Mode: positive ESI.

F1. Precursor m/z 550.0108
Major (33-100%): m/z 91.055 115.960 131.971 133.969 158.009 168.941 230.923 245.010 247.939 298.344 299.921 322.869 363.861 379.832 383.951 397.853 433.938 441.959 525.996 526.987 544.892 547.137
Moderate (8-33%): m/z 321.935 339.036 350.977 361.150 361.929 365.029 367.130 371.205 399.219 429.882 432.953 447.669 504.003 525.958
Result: Neutral losses: CH2O2 to 504.003. Small ions: 91.055 C7H7+. tR 6.9 min.

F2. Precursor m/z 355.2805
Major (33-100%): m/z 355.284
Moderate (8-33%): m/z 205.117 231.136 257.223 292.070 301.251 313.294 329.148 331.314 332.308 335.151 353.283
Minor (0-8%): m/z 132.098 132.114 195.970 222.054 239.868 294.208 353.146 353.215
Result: Ion formula probably C21H39O4+. A better scan would help confirm this. tR 6.9 min.

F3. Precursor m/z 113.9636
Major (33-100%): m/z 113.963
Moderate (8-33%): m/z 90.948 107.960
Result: Probably not a sample metabolite as such: iron adduct ion, FeC2H4NO+. A better scan would help confirm this. Confidence 0.92. tR 6.9 min.

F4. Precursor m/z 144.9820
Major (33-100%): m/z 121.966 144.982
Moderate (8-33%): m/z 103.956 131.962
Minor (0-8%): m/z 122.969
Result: Ion formula probably C5H2N2NaS+. A better scan would help confirm this. tR 7.0 min.

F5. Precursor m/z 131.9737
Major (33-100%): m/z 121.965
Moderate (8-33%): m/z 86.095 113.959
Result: Probably not a sample metabolite as such: iron adduct ion, FeC2H6NO2+. A better scan would help confirm this. Confidence 0.92. tR 7.1 min.

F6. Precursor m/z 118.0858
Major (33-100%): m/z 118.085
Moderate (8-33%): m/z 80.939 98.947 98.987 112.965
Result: Ion formula C5H12NO2+; adduct and structure open. tR 7.1 min.

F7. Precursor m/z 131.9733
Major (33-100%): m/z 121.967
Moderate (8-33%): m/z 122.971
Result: Probably not a sample metabolite as such: iron adduct ion, FeC2H6NO2+. A better scan would help confirm this. Confidence 0.95. tR 7.1 min.

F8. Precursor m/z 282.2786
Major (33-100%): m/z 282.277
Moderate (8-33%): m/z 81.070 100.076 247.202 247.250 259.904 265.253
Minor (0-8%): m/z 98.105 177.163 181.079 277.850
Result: Ion formula C18H36NO+; adduct and structure open. tR 7.3 min.

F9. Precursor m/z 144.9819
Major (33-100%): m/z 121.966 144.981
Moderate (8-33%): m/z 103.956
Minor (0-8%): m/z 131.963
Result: Probably not a sample metabolite as such: iron adduct ion, FeC3H7NO2+. Confidence 0.95. tR 7.3 min.

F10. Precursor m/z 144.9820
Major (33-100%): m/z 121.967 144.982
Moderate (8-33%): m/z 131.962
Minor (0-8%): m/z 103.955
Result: Reads as inorganic or metal-containing ion. Confidence 0.80. tR 7.6 min.

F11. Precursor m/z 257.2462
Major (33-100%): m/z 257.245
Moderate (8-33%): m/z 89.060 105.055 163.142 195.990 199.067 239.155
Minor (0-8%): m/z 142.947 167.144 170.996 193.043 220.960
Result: Ion C16H33O2+, likely [M+H]+ of C16H32O2; structure open. tR 7.7 min.

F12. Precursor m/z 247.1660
Major (33-100%): m/z 124.088 [C6H10N3+] 247.165 [C12H19N6+ (precursor)]
Moderate (8-33%): m/z 205.062
Result: Ion formula C12H19N6+; adduct and structure open. A better scan would help confirm this. Confidence 0.96. tR 7.9 min.

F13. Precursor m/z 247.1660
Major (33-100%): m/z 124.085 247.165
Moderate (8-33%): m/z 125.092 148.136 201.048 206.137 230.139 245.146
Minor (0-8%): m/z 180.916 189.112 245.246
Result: Ion formula C12H19N6+; adduct and structure open. A better scan would help confirm this. Much of the strong signal is not assigned to this ion. tR 7.9 min.

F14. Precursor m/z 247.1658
Major (33-100%): m/z 124.086 [C6H10N3+] 247.167 [C12H19N6+ (precursor)]
Moderate (8-33%): m/z 165.116 206.142
Minor (0-8%): m/z 125.082 [C5H9N4+]
Result: Ion formula probably C12H19N6+. Confidence 0.74. tR 7.9 min.

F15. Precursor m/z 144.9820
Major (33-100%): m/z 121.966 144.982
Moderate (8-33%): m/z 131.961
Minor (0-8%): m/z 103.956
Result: Reads as inorganic or metal-containing ion. Confidence 0.80. tR 8.0 min.

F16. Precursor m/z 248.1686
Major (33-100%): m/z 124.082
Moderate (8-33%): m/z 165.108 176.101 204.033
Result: Ion formula probably C12H19N6+. The selected precursor is its M+1 isotope peak. tR 8.0 min.

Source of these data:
Mass spectrometer: maXis
Preparation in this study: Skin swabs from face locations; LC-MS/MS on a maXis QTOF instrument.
Run type: pooled QC
Project: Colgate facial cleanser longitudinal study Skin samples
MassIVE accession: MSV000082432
